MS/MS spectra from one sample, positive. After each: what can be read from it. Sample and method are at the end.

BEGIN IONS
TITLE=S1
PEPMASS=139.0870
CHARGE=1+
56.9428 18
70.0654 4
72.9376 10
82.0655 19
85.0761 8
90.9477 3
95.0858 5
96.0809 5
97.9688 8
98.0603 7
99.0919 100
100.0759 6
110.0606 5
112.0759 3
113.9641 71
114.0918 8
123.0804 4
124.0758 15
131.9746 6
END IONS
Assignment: Best ion formula, uncertain: C7H11N2O+. Confidence 0.55. Observed at 38 s.
Peak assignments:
  110.0606 = C6H8NO+ (loss of CH3N)
  100.0759 = C5H10NO+ (loss of C2HN)
  98.0603 = C5H8NO+ (loss of C2H3N)
  96.0809 = C6H10N+ (loss of HNCO)
  85.0761 = C4H9N2+ (loss of C3H2O)
  82.0655 = C5H8N+ (loss of C2H3NO)
  70.0654 = C4H8N+ (loss of C3H3NO)

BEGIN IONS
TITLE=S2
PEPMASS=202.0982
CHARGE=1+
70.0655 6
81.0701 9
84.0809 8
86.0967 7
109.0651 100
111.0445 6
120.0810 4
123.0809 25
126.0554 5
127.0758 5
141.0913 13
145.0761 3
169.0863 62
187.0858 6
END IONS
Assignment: Low-mass fragments fit 141.0913 C8H13O2+, 109.0651 C7H9O+, 86.0967 C5H12N+, 84.0809 C5H10N+, 81.0701 C6H9+, 70.0655 C4H8N+. Observed at 40 s.

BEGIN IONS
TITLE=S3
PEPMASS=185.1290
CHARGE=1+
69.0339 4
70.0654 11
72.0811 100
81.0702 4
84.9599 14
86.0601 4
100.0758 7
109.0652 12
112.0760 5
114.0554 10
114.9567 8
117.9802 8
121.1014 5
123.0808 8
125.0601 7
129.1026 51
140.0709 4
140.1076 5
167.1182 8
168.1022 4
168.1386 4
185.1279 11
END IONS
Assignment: C9H17N2O2+; most likely C9H16N2O2 as [M+H]+. No structure assigned. Confidence 0.89. Observed at 65 s.
Peak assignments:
  185.1279 = C9H17N2O2+ (precursor)
  167.1182 = C9H15N2O+ (loss of H2O)
  140.1076 = C8H14NO+ (loss of CH3NO)
  129.1026 = C6H13N2O+ (loss of C3H4O)
  125.0601 = C7H9O2+ (loss of C2H8N2)
  114.0554 = C5H8NO2+ (loss of C4H9N)
  112.0760 = C6H10NO+ (loss of C3H7NO)
  109.0652 = C7H9O+ (loss of C2H8N2O)
  100.0758 = C5H10NO+ (loss of C4H7NO)
  86.0601 = C4H8NO+ (loss of C5H9NO)
  72.0811 = C4H10N+
  70.0654 = C4H8N+
Structure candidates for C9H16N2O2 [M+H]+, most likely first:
  N-(2-oxo-2-pyrrolidin-1-ylethyl)propanamide, CCC(=O)NCC(=O)N1CCCC1 0.14
  something else 0.86

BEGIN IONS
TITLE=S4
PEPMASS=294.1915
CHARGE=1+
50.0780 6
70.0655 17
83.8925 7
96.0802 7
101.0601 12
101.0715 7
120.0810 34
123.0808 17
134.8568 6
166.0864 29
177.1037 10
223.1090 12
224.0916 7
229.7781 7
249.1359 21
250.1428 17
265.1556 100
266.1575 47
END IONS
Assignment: Low-mass fragments fit 101.0715 C4H9N2O+, 101.0601 C5H9O2+, 70.0655 C4H8N+. Observed at 82 s.

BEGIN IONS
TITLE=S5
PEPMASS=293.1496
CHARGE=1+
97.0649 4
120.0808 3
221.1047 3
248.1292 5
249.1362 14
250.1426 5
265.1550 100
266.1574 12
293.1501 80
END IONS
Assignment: Neutral losses: CO to 265.1550. Tentative formulas, best first: C15H21N2O4+ (score 0.85, explains 68%). If right, neutral C15H20N2O4, [M+H]+. Assuming C15H21N2O4+: fragments: 265.1550 C14H21N2O3+, 248.1292 C14H18NO3+. Observed at 83 s.

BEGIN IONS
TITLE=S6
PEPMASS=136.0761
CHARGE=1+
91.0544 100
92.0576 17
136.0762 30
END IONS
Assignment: Best ion formula, uncertain: C8H10NO+. Confidence 0.89. Observed at 108 s.
Peak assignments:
  136.0762 = C8H10NO+ (precursor)
  91.0544 = C7H7+ (loss of CH3NO)

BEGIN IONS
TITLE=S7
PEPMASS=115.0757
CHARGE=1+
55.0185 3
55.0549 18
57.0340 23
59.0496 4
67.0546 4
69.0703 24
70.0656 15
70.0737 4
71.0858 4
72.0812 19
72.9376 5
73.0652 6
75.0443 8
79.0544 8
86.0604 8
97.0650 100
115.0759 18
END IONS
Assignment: Neutral losses: H2O to 97.0650, CH2O2 to 69.0703, C2H4O2 to 55.0549. Low-mass fragments fit 97.0650 C6H9O+, 86.0604 C4H8NO+, 75.0443 C3H7O2+, 73.0652 C4H9O+, 70.0656 C4H8N+, 69.0703 C5H9+, 57.0340 C3H5O+. Observed at 118 s.

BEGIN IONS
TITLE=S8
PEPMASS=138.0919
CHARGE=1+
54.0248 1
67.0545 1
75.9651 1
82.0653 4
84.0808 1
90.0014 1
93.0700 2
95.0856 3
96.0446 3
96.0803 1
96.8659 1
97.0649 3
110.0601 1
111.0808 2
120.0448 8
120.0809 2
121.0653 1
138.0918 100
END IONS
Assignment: Ion formula C8H12NO+; adduct and structure open. Confidence 0.97. Observed at 120 s.
Peak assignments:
  138.0918 = C8H12NO+ (precursor)
  121.0653 = C8H9O+ (loss of NH3)
  120.0809 = C8H10N+ (loss of H2O)
  111.0808 = C7H11O+ (loss of HCN)
  110.0601 = C6H8NO+ (loss of C2H4)
  97.0649 = C6H9O+ (loss of C2H3N)
  96.0803 = C6H10N+ (loss of C2H2O)
  96.0446 = C5H6NO+ (loss of C3H6)
  95.0856 = C7H11+ (loss of HNCO)
  93.0700 = C7H9+ (loss of CH3NO)
  84.0808 = C5H10N+ (loss of C3H2O)
  82.0653 = C5H8N+ (loss of C3H4O)
  67.0545 = C5H7+ (loss of C3H5NO)

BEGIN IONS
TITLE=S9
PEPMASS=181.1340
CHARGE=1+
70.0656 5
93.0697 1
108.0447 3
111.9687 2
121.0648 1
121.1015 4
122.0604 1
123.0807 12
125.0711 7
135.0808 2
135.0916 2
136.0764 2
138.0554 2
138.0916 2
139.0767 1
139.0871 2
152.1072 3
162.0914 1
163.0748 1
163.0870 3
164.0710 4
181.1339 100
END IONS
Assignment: C10H17N2O+; most likely C10H16N2O as [M+H]+. No structure assigned. Confidence 0.71. Observed at 127 s.
Peak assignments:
  181.1339 = C10H17N2O+ (precursor)
  152.1072 = C9H14NO+ (loss of CH3N)
  139.0871 = C7H11N2O+ (loss of C3H6)
  138.0916 = C8H12NO+ (loss of C2H5N)
  136.0764 = C8H10NO+ (loss of C2H7N)
  135.0916 = C8H11N2+ (loss of C2H6O)
  135.0808 = C9H11O+ (loss of CH6N2)
  125.0711 = C6H9N2O+ (loss of C4H8)
  122.0604 = C7H8NO+ (loss of C3H9N)
  121.1015 = C9H13+ (loss of CH4N2O)
  121.0648 = C8H9O+ (loss of C2H8N2)
  108.0447 = C6H6NO+ (loss of C4H11N)
  93.0697 = C7H9+ (loss of C3H8N2O)
  70.0656 = C4H8N+

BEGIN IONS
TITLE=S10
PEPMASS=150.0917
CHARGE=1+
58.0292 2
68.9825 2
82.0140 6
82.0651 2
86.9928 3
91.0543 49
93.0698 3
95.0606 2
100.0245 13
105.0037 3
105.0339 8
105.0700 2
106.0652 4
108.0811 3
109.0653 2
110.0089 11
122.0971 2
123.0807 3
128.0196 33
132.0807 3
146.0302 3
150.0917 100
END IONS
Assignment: Ion formula C9H12NO+; adduct and structure open. Observed at 135 s.

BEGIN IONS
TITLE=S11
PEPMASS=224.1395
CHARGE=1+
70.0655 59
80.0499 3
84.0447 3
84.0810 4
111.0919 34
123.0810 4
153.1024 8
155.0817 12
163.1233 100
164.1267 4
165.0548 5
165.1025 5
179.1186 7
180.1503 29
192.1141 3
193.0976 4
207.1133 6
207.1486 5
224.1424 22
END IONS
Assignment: Ion formula C11H18N3O2+; adduct and structure open. A better scan would help confirm this. Confidence 0.95. Observed at 135 s.
Peak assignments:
  224.1424 = C11H18N3O2+ (precursor)
  207.1133 = C11H15N2O2+ (loss of NH3)
  180.1503 = C10H18N3+ (loss of CO2)
  179.1186 = C10H15N2O+ (loss of CH3NO)
  165.1025 = C9H13N2O+ (loss of C2H5NO)
  163.1233 = C10H15N2+ (loss of CH3NO2)
  155.0817 = C7H11N2O2+ (loss of C4H7N)
  153.1024 = C8H13N2O+ (loss of C3H5NO)
  111.0919 = C6H11N2+
  70.0655 = C4H8N+

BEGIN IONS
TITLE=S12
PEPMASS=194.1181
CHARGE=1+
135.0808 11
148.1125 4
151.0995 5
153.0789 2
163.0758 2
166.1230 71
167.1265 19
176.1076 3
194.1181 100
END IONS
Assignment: C11H16NO2+; most likely C11H15NO2 as [M+H]+. No structure assigned. Confidence 0.71. Observed at 137 s.
Peak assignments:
  194.1181 = C11H16NO2+ (precursor)
  166.1230 = C10H16NO+ (loss of CO)
  148.1125 = C10H14N+ (loss of CH2O2)
  135.0808 = C9H11O+ (loss of C2H5NO)
Structure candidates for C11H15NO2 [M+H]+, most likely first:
  1-methyl-3,4-di(propan-2-ylidene)pyrrolidine-2,5-dione, CC(C)=C1C(=O)N(C)C(=O)C1=C(C)C 0.09
  CNC1=C(C)C(=O)C=C(C(C)C)C1=O 0.04
  something else 0.87

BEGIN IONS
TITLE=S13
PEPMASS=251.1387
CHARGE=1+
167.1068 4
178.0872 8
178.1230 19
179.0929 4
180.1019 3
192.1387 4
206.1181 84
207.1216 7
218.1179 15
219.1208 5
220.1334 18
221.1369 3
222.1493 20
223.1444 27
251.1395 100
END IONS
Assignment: Best ion formula, uncertain: C13H19N2O3+. This ion alone may not settle the call. Confidence 0.57. Observed at 158 s.
Peak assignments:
  251.1395 = C13H19N2O3+ (precursor)
  223.1444 = C12H19N2O2+ (loss of CO)
  206.1181 = C12H16NO2+ (loss of CH3NO)
  192.1387 = C12H18NO+ (loss of CHNO2)
  178.1230 = C11H16NO+ (loss of C2H3NO2)
  178.0872 = C10H12NO2+ (loss of C3H7NO)
  167.1068 = C10H15O2+ (loss of C3H4N2O)

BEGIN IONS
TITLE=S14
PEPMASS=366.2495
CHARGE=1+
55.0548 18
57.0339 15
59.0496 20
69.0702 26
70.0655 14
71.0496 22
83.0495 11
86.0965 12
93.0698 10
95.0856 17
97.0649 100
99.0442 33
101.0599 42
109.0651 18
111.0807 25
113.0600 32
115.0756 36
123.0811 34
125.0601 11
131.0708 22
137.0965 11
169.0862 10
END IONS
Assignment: C17H36NO7+; most likely C17H32O7 as [M+NH4]+. No structure assigned. Confidence 0.90. Observed at 187 s.
Peak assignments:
  169.0862 = C9H13O3+
  137.0965 = C9H13O+
  131.0708 = C6H11O3+
  125.0601 = C7H9O2+
  115.0756 = C6H11O2+
  113.0600 = C6H9O2+
  111.0807 = C7H11O+
  109.0651 = C7H9O+
  101.0599 = C5H9O2+
  99.0442 = C5H7O2+
  97.0649 = C6H9O+
  95.0856 = C7H11+
  93.0698 = C7H9+
  83.0495 = C5H7O+
  71.0496 = C4H7O+
  69.0702 = C5H9+
  59.0496 = C3H7O+
  57.0339 = C3H5O+
  55.0548 = C4H7+

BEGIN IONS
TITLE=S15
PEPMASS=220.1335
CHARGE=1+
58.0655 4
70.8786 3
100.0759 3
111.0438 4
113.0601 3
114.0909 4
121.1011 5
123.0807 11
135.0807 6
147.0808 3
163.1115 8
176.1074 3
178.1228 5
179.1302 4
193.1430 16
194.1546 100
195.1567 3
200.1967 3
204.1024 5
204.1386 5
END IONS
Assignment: Ion formula C13H18NO2+; adduct and structure open. A better scan would help confirm this. Some main peaks are unassigned, so the spectrum may be mixed. Observed at 199 s.

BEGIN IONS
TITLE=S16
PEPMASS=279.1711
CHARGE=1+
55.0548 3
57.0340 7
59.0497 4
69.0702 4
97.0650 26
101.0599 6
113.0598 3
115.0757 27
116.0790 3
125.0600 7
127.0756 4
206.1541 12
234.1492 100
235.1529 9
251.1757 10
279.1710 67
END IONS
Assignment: Neutral losses: CH3NO to 234.1492. Tentative formulas, best first: C15H23N2O3+ (score 0.59, explains 88%). If right, neutral C15H22N2O3, [M+H]+. Assuming C15H23N2O3+: fragments: 251.1757 C14H23N2O2+, 234.1492 C14H20NO2+, 206.1541 C13H20NO+, 125.0600 C7H9O2+, 115.0757 C6H11O2+, 101.0599 C5H9O2+, 97.0650 C6H9O+, 69.0702 C5H9+, 57.0340 C3H5O+. Observed at 207 s.

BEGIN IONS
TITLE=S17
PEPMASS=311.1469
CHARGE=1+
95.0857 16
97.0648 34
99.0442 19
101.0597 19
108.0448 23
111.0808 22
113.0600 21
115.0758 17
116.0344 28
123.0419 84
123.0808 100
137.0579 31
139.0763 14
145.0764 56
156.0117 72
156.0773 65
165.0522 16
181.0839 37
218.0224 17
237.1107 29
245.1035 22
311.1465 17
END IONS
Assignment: Best ion formula, uncertain: C14H24NaO6+. Confidence 0.75. Observed at 213 s.
Peak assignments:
  311.1465 = C14H24NaO6+ (precursor)
  245.1035 = C11H17O6+ (loss of C3H7Na)
  237.1107 = C11H18NaO4+ (loss of C3H6O2)
  181.0839 = C8H14NaO3+
  165.0522 = C7H10NaO3+
  139.0763 = C8H11O2+
  137.0579 = C6H10NaO2+
  123.0419 = C5H8NaO2+
  115.0758 = C6H11O2+
  113.0600 = C6H9O2+
  111.0808 = C7H11O+
  101.0597 = C5H9O2+
  99.0442 = C5H7O2+
  97.0648 = C6H9O+
  95.0857 = C7H11+

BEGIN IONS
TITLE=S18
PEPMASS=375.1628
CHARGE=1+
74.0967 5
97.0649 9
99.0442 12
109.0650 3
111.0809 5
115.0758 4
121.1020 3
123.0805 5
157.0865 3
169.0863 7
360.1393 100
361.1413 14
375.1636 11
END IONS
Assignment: Tentative formulas, best first: C15H28NaO9+ (score 0.56, explains 78%); C21H27O4S+ (score 0.33, explains 78%). If right, neutral C15H28O9, [M+Na]+. Assuming C15H28NaO9+: fragments: 169.0863 C9H13O3+, 115.0758 C6H11O2+, 111.0809 C7H11O+, 99.0442 C5H7O2+, 97.0649 C6H9O+. Observed at 225 s.

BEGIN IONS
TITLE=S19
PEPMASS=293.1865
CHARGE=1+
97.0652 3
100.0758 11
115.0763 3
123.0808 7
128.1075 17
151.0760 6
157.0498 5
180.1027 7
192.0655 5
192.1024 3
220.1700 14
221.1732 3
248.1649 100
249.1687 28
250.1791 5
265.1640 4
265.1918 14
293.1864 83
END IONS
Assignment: Best ion formula, uncertain: C16H25N2O3+. Confidence 0.68. Observed at 226 s.
Peak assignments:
  293.1864 = C16H25N2O3+ (precursor)
  265.1918 = C15H25N2O2+ (loss of CO)
  248.1649 = C15H22NO2+ (loss of CH3NO)
  220.1700 = C14H22NO+ (loss of C2H3NO2)
  192.0655 = C10H10NO3+
  180.1027 = C10H14NO2+
  151.0760 = C9H11O2+
  128.1075 = C7H14NO+
  100.0758 = C5H10NO+

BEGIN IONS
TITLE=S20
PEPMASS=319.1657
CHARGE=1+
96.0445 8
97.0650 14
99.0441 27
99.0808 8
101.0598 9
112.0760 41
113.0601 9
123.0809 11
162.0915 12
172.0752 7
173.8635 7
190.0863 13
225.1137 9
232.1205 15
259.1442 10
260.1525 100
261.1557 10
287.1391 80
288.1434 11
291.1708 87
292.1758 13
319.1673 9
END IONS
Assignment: Neutral losses: CO to 291.1708, CH4O to 287.1391. Tentative formulas, best first: C17H23N2O4+ (score 0.61, explains 78%). If right, neutral C17H22N2O4, [M+H]+. Assuming C17H23N2O4+: main product ions: 291.1708 C16H23N2O3+, 287.1391 C16H19N2O3+, 259.1442 C15H19N2O2+, 225.1137 C12H17O4+, 190.0863 C11H12NO2+, 172.0752 C11H10NO+, 162.0915 C10H12NO+, 113.0601 C6H9O2+, 112.0760 C6H10NO+, 101.0598 C5H9O2+, 99.0808 C6H11O+, 99.0441 C5H7O2+, 97.0650 C6H9O+, 96.0445 C5H6NO+. Observed at 247 s.

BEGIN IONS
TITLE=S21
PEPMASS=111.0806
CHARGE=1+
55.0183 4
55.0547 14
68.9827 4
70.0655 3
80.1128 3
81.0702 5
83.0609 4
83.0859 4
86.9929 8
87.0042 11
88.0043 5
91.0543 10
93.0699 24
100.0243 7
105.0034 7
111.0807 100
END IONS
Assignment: Neutral losses: H2O to 93.0699, CO to 83.0859, CH2O to 81.0702, C4H8 to 55.0183. Low-mass fragments fit 93.0699 C7H9+, 83.0859 C6H11+, 83.0609 C4H7N2+, 81.0702 C6H9+, 70.0655 C4H8N+, 55.0547 C4H7+, 55.0183 C3H3O+. Observed at 249 s.

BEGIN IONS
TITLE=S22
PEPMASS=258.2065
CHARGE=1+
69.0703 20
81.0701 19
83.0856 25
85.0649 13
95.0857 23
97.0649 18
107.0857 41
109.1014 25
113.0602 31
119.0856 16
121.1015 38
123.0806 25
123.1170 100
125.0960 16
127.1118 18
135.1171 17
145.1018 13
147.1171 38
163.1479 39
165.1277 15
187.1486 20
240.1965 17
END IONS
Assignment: C14H28NO3+; most likely C14H24O3 as [M+NH4]+. No structure assigned. Confidence 0.85. Observed at 255 s.
Peak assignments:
  240.1965 = C14H26NO2+ (loss of H2O)
  187.1486 = C14H19+ (loss of H9NO3)
  165.1277 = C11H17O+ (loss of C3H11NO2)
  163.1479 = C12H19+ (loss of C2H9NO3)
  147.1171 = C11H15+
  145.1018 = C11H13+
  135.1171 = C10H15+
  127.1118 = C8H15O+
  125.0960 = C8H13O+
  123.1170 = C9H15+
  121.1015 = C9H13+
  119.0856 = C9H11+
  113.0602 = C6H9O2+
  109.1014 = C8H13+
  107.0857 = C8H11+
  97.0649 = C6H9O+
  95.0857 = C7H11+
  85.0649 = C5H9O+
  83.0856 = C6H11+
  81.0701 = C6H9+
  69.0703 = C5H9+

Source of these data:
Species: Homo sapiens
MS platform: Q Exactive
Sample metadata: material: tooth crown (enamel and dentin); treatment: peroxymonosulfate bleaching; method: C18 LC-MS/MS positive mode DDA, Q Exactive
Data set: phase 3 300 human teeth samples
Tags: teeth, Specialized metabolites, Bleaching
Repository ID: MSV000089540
